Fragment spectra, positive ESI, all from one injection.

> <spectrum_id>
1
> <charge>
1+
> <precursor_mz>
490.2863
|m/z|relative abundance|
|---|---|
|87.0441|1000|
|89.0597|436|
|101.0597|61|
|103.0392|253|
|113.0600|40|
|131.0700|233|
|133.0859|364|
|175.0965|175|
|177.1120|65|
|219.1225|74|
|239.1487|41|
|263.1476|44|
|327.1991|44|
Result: C20H44NO12+; most likely C20H40O12 as [M+NH4]+. No structure assigned. Elutes at 2.0 min.
Peaks: 239.1487: C10H23O6+ | 219.1225: C10H19O5+ | 177.1120: C8H17O4+ | 175.0965: C8H15O4+ | 133.0859: C6H13O3+ | 131.0700: C6H11O3+ | 113.0600: C6H9O2+ | 103.0392: C4H7O3+ | 101.0597: C5H9O2+ | 89.0597: C4H9O2+ | 87.0441: C4H7O2+

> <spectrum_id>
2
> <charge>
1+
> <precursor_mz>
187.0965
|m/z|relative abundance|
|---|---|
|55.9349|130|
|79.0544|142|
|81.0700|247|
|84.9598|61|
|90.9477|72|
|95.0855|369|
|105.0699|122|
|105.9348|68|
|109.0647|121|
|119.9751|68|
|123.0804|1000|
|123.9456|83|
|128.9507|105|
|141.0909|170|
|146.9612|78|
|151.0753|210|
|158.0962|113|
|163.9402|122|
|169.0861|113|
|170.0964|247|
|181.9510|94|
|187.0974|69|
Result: C9H15O4+; most likely C9H14O4 as [M+H]+. No structure assigned. Elutes at 1.8 min.
Peaks: 187.0974: C9H15O4+ precursor | 169.0861: C9H13O3+ loss of H2O | 151.0753: C9H11O2+ loss of 2 H2O | 141.0909: C8H13O2+ loss of CH2O2 | 123.0804: C8H11O+ loss of CH2O2 + H2O | 109.0647: C7H9O+ loss of C2H6O3 | 105.0699: C8H9+ loss of CH6O4 | 95.0855: C7H11+ loss of C2H4O4 | 81.0700: C6H9+ | 79.0544: C6H7+

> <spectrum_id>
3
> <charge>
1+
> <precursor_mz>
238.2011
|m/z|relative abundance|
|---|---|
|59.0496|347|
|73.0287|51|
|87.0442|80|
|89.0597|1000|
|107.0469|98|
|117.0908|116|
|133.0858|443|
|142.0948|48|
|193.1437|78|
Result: Tentative composition C11H28NO4+. Elutes at 1.7 min.
Ranked candidates for C11H24O4 [M+NH4]+: 2-[2-(2-pentoxyethoxy)ethoxy]ethanol, CCCCCOCCOCCOCCO: 0.06 | 1-[2-[2-(2-methoxyethoxy)ethoxy]ethoxy]butane, CCCCOCCOCCOCCOC: 0.04 | none of these: 0.90
Peaks: 193.1437: C9H21O4+ loss of C2H7N | 117.0908: C6H13O2+ | 89.0597: C4H9O2+ | 87.0442: C4H7O2+ | 73.0287: C3H5O2+ | 59.0496: C3H7O+

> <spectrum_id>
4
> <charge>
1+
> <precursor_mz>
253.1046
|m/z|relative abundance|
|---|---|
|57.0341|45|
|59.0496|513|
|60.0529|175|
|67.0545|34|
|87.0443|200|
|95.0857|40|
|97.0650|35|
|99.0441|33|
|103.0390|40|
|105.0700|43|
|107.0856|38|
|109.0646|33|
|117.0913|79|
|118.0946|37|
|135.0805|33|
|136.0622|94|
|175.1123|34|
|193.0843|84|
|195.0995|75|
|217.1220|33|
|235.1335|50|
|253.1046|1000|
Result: Tentative composition C11H18NaO5+. Elutes at 2.1 min.
Peaks: 253.1046: C11H18NaO5+ precursor | 195.0995: C9H16NaO3+ loss of C2H2O2 | 193.0843: C9H14NaO3+ loss of C2H4O2 | 135.0805: C9H11O+ | 117.0913: C6H13O2+ | 109.0646: C7H9O+ | 107.0856: C8H11+ | 105.0700: C8H9+ | 103.0390: C4H7O3+ | 99.0441: C5H7O2+ | 97.0650: C6H9O+ | 95.0857: C7H11+ | 87.0443: C4H7O2+ | 67.0545: C5H7+ | 59.0496: C3H7O+ | 57.0341: C3H5O+

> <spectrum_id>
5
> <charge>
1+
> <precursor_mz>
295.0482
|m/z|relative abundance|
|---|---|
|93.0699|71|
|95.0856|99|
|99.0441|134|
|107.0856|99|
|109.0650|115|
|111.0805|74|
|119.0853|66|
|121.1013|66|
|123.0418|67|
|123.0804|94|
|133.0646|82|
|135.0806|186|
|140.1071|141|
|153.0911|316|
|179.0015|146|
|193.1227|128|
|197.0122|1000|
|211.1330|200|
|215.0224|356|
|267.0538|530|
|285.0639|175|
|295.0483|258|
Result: Precursor loses CO to 267.0538. Small ions: 135.0806 C9H11O+, 123.0804 C8H11O+, 119.0853 C9H11+, 111.0805 C7H11O+, 109.0650 C7H9O+, 107.0856 C8H11+, 99.0441 C5H7O2+, 95.0856 C7H11+, 93.0699 C7H9+. No formula scored well. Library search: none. Elutes at 2.5 min.

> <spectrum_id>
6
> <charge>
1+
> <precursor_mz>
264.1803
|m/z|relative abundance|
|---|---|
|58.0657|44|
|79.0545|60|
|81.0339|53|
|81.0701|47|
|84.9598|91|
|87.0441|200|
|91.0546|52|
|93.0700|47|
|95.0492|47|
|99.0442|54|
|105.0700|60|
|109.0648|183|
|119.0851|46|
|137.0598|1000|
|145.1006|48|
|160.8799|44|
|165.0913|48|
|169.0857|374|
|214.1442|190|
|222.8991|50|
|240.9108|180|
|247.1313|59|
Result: Tentative composition C12H26NO5+. Elutes at 1.9 min.
Peaks: 214.1442: C11H20NO3+ loss of CH6O2 | 169.0857: C9H13O3+ loss of C3H13NO2 | 165.0913: C10H13O2+ loss of C2H13NO3 | 145.1006: C11H13+ | 137.0598: C8H9O2+ | 119.0851: C9H11+ | 109.0648: C7H9O+ | 105.0700: C8H9+ | 99.0442: C5H7O2+ | 95.0492: C6H7O+ | 93.0700: C7H9+ | 91.0546: C7H7+ | 87.0441: C4H7O2+ | 81.0701: C6H9+ | 81.0339: C5H5O+ | 79.0545: C6H7+ | 58.0657: C3H8N+

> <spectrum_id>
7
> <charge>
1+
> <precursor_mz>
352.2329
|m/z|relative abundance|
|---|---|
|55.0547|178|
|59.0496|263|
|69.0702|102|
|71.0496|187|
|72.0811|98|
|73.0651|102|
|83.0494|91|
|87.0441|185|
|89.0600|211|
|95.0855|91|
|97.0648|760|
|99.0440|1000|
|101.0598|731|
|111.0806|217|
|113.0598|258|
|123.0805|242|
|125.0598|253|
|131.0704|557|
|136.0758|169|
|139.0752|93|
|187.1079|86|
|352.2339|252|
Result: C16H34NO7+; most likely C16H30O7 as [M+NH4]+. No structure assigned. A better scan would help confirm this. Elutes at 1.8 min.
Peaks: 352.2339: C16H34NO7+ precursor | 139.0752: C8H11O2+ | 131.0704: C6H11O3+ | 125.0598: C7H9O2+ | 123.0805: C8H11O+ | 113.0598: C6H9O2+ | 111.0806: C7H11O+ | 101.0598: C5H9O2+ | 99.0440: C5H7O2+ | 97.0648: C6H9O+ | 95.0855: C7H11+ | 89.0600: C4H9O2+ | 87.0441: C4H7O2+ | 83.0494: C5H7O+ | 73.0651: C4H9O+ | 71.0496: C4H7O+ | 69.0702: C5H9+ | 59.0496: C3H7O+ | 55.0547: C4H7+

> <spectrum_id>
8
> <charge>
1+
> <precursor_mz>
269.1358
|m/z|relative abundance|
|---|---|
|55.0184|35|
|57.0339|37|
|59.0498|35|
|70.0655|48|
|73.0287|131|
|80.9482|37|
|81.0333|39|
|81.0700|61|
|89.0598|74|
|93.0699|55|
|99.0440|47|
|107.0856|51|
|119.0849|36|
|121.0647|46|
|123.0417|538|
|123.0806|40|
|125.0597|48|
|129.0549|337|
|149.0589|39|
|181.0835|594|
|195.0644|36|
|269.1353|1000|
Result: Tentative composition C12H22NaO5+. Another ion of the same compound would help confirm this. Elutes at 1.8 min.
Peaks: 269.1353: C12H22NaO5+ precursor | 181.0835: C8H14NaO3+ loss of C4H8O2 | 149.0589: C9H9O2+ | 129.0549: C6H9O3+ | 125.0597: C7H9O2+ | 123.0806: C8H11O+ | 123.0417: C5H8NaO2+ | 121.0647: C8H9O+ | 119.0849: C9H11+ | 107.0856: C8H11+ | 99.0440: C5H7O2+ | 93.0699: C7H9+ | 89.0598: C4H9O2+ | 81.0700: C6H9+ | 81.0333: C5H5O+ | 73.0287: C3H5O2+ | 59.0498: C3H7O+ | 57.0339: C3H5O+ | 55.0184: C3H3O+

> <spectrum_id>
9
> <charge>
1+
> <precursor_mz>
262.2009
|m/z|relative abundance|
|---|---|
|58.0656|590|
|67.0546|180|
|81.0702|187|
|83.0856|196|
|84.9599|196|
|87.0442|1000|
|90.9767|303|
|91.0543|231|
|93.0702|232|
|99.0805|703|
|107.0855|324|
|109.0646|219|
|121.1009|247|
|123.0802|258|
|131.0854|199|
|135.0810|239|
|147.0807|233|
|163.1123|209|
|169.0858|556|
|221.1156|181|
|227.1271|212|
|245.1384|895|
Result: Tentative composition C13H28NO4+. A better scan would help confirm this. Elutes at 2.4 min.
Peaks: 163.1123: C11H15O+ loss of C2H13NO3 | 135.0810: C9H11O+ | 131.0854: C10H11+ | 123.0802: C8H11O+ | 121.1009: C9H13+ | 109.0646: C7H9O+ | 107.0855: C8H11+ | 99.0805: C6H11O+ | 93.0702: C7H9+ | 91.0543: C7H7+ | 87.0442: C4H7O2+ | 83.0856: C6H11+ | 81.0702: C6H9+ | 67.0546: C5H7+ | 58.0656: C3H8N+

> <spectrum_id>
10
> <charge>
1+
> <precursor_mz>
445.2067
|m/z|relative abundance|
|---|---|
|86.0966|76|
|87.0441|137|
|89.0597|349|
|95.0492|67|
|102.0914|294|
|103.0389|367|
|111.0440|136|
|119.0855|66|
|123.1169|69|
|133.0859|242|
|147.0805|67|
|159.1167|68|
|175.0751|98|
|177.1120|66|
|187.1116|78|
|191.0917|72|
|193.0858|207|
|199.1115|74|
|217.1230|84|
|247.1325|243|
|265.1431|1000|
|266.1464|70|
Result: [M+H]+ of C21H32O10; a weak lead is dihydrophaseic acid 4-O-glucoside, CC(C=CC1(O)C2(C)COC1(C)CC(OC1OC(CO)C(O)C(O)C1O)C2)=CC(=O)O or something close to it. Elutes at 1.9 min.
Ranked candidates for C21H32O10 [M+H]+: dihydrophaseic acid 4-O-glucoside, CC(C=CC1(O)C2(C)COC1(C)CC(OC1OC(CO)C(O)C(O)C1O)C2)=CC(=O)O: 0.27 | none of these: 0.73
Peaks: 265.1431: C15H21O4+ | 247.1325: C15H19O3+ | 217.1230: C14H17O2+ | 199.1115: C14H15O+ | 193.0858: C11H13O3+ | 191.0917: C8H15O5+ | 187.1116: C13H15O+ | 177.1120: C8H17O4+ | 175.0751: C11H11O2+ | 159.1167: C12H15+ | 147.0805: C10H11O+ | 133.0859: C6H13O3+ | 123.1169: C9H15+ | 119.0855: C9H11+ | 111.0440: C6H7O2+ | 103.0389: C4H7O3+ | 95.0492: C6H7O+ | 89.0597: C4H9O2+ | 87.0441: C4H7O2+

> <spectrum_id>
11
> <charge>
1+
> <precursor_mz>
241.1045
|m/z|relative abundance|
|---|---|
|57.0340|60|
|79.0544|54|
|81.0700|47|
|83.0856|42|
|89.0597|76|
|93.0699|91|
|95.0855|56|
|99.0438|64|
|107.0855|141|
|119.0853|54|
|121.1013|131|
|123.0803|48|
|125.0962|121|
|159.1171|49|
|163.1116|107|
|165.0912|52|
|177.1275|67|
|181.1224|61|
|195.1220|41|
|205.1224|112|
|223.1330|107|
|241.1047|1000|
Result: Tentative composition C10H18NaO5+. Elutes at 2.4 min.
Peaks: 241.1047: C10H18NaO5+ precursor | 165.0912: C10H13O2+ loss of H5NaO3 | 125.0962: C8H13O+ | 123.0803: C8H11O+ | 121.1013: C9H13+ | 119.0853: C9H11+ | 107.0855: C8H11+ | 99.0438: C5H7O2+ | 95.0855: C7H11+ | 93.0699: C7H9+ | 89.0597: C4H9O2+ | 83.0856: C6H11+ | 81.0700: C6H9+ | 79.0544: C6H7+ | 57.0340: C3H5O+

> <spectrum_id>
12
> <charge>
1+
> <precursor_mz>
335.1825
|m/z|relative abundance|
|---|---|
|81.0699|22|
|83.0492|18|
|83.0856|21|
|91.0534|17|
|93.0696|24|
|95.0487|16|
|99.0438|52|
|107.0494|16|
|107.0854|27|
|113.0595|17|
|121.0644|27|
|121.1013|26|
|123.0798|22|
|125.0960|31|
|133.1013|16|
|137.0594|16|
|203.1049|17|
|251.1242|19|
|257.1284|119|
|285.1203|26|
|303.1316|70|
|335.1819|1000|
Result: Tentative composition C17H28NaO5+. A better scan would help confirm this. Elutes at 2.5 min.
Ranked candidates for C17H28O5 [M+Na]+: Arteether, CCOC1OC2OC3(C)CCC4C(C)CCC(C1C)C24OO3: 0.25 | none of these: 0.75
Peaks: 335.1819: C17H28NaO5+ precursor | 203.1049: C11H16NaO2+ | 137.0594: C8H9O2+ | 133.1013: C10H13+ | 125.0960: C8H13O+ | 123.0798: C8H11O+ | 121.1013: C9H13+ | 121.0644: C8H9O+ | 113.0595: C6H9O2+ | 107.0854: C8H11+ | 107.0494: C7H7O+ | 99.0438: C5H7O2+ | 95.0487: C6H7O+ | 93.0696: C7H9+ | 91.0534: C7H7+ | 83.0856: C6H11+ | 83.0492: C5H7O+ | 81.0699: C6H9+

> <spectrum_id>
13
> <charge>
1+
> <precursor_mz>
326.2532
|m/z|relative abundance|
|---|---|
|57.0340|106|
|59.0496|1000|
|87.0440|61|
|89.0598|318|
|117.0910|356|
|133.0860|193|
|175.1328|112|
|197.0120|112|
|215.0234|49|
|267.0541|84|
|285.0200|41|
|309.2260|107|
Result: Likely PPG (5), CC(O)COC(C)COC(C)COC(C)COC(C)CO or a close isomer (C15H32O6, [M+NH4]+). Elutes at 2.5 min.
Ranked candidates for C15H32O6 [M+NH4]+: PPG (5), CC(O)COC(C)COC(C)COC(C)COC(C)CO: 0.36 | OCCCOCCCOCCCOCCCOCCCO: 0.29 | none of these: 0.35
Peaks: 309.2260: C15H33O6+ loss of NH3 | 175.1328: C9H19O3+ | 133.0860: C6H13O3+ | 117.0910: C6H13O2+ | 89.0598: C4H9O2+ | 87.0440: C4H7O2+ | 59.0496: C3H7O+ | 57.0340: C3H5O+

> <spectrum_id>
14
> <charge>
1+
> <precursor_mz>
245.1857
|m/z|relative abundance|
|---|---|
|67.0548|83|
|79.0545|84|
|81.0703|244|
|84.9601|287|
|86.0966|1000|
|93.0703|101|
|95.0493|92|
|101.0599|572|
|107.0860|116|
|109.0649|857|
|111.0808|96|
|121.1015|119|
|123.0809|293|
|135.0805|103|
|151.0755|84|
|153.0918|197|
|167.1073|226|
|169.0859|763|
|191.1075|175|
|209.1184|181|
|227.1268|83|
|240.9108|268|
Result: [M+H]+ of C12H24N2O3; a weak lead is H-Leu-Ile-OH, CCC(C)C(NC(=O)C(N)CC(C)C)C(=O)O or something close to it. A better scan would help confirm this. Elutes at 1.8 min.
Peaks: 167.1073: C10H15O2+ loss of C2H10N2O | 153.0918: C9H13O2+ loss of C3H12N2O | 135.0805: C9H11O+ | 123.0809: C8H11O+ | 121.1015: C9H13+ | 111.0808: C7H11O+ | 109.0649: C7H9O+ | 107.0860: C8H11+ | 101.0599: C5H9O2+ | 95.0493: C6H7O+ | 93.0703: C7H9+ | 86.0966: C5H12N+ | 81.0703: C6H9+ | 79.0545: C6H7+ | 67.0548: C5H7+

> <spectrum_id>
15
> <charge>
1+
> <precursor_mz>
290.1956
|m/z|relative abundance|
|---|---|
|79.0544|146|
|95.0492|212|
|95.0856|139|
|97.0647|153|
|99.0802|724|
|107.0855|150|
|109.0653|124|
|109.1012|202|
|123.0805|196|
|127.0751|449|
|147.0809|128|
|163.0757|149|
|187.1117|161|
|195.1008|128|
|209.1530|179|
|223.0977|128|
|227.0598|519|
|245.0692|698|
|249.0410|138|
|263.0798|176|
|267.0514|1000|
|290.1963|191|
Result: C14H28NO5+; most likely C14H24O5 as [M+NH4]+. No structure assigned. A better scan would help confirm this. Elutes at 2.3 min.
Peaks: 290.1963: C14H28NO5+ precursor | 209.1530: C13H21O2+ loss of CH7NO3 | 195.1008: C11H15O3+ loss of C3H13NO2 | 187.1117: C13H15O+ | 147.0809: C10H11O+ | 127.0751: C7H11O2+ | 123.0805: C8H11O+ | 109.1012: C8H13+ | 109.0653: C7H9O+ | 107.0855: C8H11+ | 99.0802: C6H11O+ | 97.0647: C6H9O+ | 95.0856: C7H11+ | 95.0492: C6H7O+ | 79.0544: C6H7+

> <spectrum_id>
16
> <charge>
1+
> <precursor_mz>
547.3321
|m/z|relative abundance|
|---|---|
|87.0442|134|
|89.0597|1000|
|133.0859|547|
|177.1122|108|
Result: Likely dodecaethylene glycol, OCCOCCOCCOCCOCCOCCOCCOCCOCCOCCOCCOCCO (C24H50O13, [M+H]+). Elutes at 2.1 min.
Ranked candidates for C24H50O13 [M+H]+: dodecaethylene glycol, OCCOCCOCCOCCOCCOCCOCCOCCOCCOCCOCCOCCO: 0.84 | none of these: 0.16
Peaks: 177.1122: C8H17O4+ from *CCOCCOCCOCCO | 133.0859: C6H13O3+ from *CCOCCOCCO | 89.0597: C4H9O2+ from *CCOCCO | 87.0442: C4H7O2+

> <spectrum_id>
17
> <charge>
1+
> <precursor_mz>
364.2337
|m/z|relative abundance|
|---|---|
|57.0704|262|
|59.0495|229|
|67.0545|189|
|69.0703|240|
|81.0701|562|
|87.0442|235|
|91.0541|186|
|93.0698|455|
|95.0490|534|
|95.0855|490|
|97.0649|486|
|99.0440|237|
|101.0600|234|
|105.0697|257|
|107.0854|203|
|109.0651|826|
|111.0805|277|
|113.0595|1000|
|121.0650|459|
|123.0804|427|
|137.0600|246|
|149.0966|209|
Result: Tentative composition C18H30N5O3+. Another ion of the same compound would help confirm this. Elutes at 2.5 min.
Peaks: 149.0966: C10H13O+ | 137.0600: C8H9O2+ | 123.0804: C8H11O+ | 121.0650: C8H9O+ | 113.0595: C6H9O2+ | 111.0805: C7H11O+ | 109.0651: C7H9O+ | 107.0854: C8H11+ | 105.0697: C8H9+ | 101.0600: C5H9O2+ | 99.0440: C5H7O2+ | 97.0649: C6H9O+ | 95.0855: C7H11+ | 95.0490: C6H7O+ | 93.0698: C7H9+ | 91.0541: C7H7+ | 87.0442: C4H7O2+ | 81.0701: C6H9+ | 69.0703: C5H9+ | 67.0545: C5H7+ | 59.0495: C3H7O+ | 57.0704: C4H9+

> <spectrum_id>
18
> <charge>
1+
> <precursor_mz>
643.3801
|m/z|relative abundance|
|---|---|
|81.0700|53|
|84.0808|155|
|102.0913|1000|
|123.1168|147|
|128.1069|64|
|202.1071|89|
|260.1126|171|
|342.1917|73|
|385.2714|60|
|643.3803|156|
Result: Small ions: 128.1069 C7H14NO+, 123.1168 C9H15+, 102.0913 C5H12NO+, 84.0808 C5H10N+, 81.0700 C6H9+. Commonly read as 84.0808 (lysine or pipecolate immonium), though other structures fit. Candidate ion formulas, none certain: C32H55N2O11+ (98% of fragment height). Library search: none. Elutes at 1.8 min.

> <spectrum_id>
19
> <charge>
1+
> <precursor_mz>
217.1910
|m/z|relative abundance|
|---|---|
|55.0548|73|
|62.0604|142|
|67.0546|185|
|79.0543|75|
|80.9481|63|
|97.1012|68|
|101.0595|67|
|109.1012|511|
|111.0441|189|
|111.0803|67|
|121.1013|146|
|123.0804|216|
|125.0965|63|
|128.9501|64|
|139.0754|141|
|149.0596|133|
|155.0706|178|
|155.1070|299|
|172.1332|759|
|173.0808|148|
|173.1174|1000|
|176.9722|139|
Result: Ion formula C11H25N2O2+; adduct and structure open. A better scan would help confirm this. Elutes at 2.0 min.

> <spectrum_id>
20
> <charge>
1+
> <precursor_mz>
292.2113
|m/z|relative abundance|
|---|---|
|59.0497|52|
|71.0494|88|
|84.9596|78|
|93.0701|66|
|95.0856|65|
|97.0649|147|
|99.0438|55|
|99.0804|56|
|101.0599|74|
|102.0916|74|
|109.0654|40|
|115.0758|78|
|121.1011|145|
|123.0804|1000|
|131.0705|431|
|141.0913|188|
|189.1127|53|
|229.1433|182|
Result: Tentative composition C14H30NO5+. Elutes at 1.9 min.
Peaks: 229.1433: C12H21O4+ loss of C2H9NO | 189.1127: C9H17O4+ | 141.0913: C8H13O2+ | 131.0705: C6H11O3+ | 123.0804: C8H11O+ | 121.1011: C9H13+ | 115.0758: C6H11O2+ | 109.0654: C7H9O+ | 101.0599: C5H9O2+ | 99.0804: C6H11O+ | 99.0438: C5H7O2+ | 97.0649: C6H9O+ | 95.0856: C7H11+ | 93.0701: C7H9+ | 71.0494: C4H7O+ | 59.0497: C3H7O+

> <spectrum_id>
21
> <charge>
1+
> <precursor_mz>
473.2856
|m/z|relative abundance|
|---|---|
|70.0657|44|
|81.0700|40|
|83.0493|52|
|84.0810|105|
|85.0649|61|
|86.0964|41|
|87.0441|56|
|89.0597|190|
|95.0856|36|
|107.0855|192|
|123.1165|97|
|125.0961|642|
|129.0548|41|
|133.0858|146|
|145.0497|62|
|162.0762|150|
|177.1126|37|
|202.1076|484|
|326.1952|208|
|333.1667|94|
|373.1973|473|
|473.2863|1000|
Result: Candidate ion formulas, none certain: C23H41N2O8+ (100% of fragment height). Under C23H41N2O8+: fragment formulas: 373.1973 C17H29N2O7+, 333.1667 C14H25N2O7+, 326.1952 C17H28NO5+, 202.1076 C9H16NO4+, 177.1126 C8H17O4+, 162.0762 C6H12NO4+, 145.0497 C6H9O4+, 133.0858 C6H13O3+, 129.0548 C6H9O3+, 125.0961 C8H13O+, 123.1165 C9H15+, 107.0855 C8H11+, 95.0856 C7H11+, 89.0597 C4H9O2+, 87.0441 C4H7O2+, 86.0964 C5H12N+, 85.0649 C5H9O+, 84.0810 C5H10N+, 83.0493 C5H7O+, 81.0700 C6H9+, 70.0657 C4H8N+. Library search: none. Elutes at 2.4 min.

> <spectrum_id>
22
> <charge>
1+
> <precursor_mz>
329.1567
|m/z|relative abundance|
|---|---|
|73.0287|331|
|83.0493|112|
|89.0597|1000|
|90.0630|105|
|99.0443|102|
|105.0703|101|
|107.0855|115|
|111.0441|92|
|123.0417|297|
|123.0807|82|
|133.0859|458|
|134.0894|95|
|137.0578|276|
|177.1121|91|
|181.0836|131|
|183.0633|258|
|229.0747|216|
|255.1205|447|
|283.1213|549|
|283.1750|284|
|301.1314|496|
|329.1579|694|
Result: Tentative composition C14H26NaO7+. Elutes at 2.2 min.
Peaks: 329.1579: C14H26NaO7+ precursor | 255.1205: C11H20NaO5+ loss of C3H6O2 | 183.0633: C7H12NaO4+ | 181.0836: C8H14NaO3+ | 177.1121: C8H17O4+ | 137.0578: C6H10NaO2+ | 133.0859: C6H13O3+ | 123.0807: C8H11O+ | 123.0417: C5H8NaO2+ | 111.0441: C6H7O2+ | 107.0855: C8H11+ | 105.0703: C8H9+ | 99.0443: C5H7O2+ | 89.0597: C4H9O2+ | 83.0493: C5H7O+ | 73.0287: C3H5O2+

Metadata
Source given for the study: environmental samples
Acquired on: Q Exactive
Study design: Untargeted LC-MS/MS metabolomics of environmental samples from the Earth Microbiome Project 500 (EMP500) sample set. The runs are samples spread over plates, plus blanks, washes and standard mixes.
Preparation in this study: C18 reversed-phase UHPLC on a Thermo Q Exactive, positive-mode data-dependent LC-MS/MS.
Sample metadata: method: C18 reversed-phase UHPLC, Q Exactive, positive mode
Title: EMP 500 Metabolomics
MassIVE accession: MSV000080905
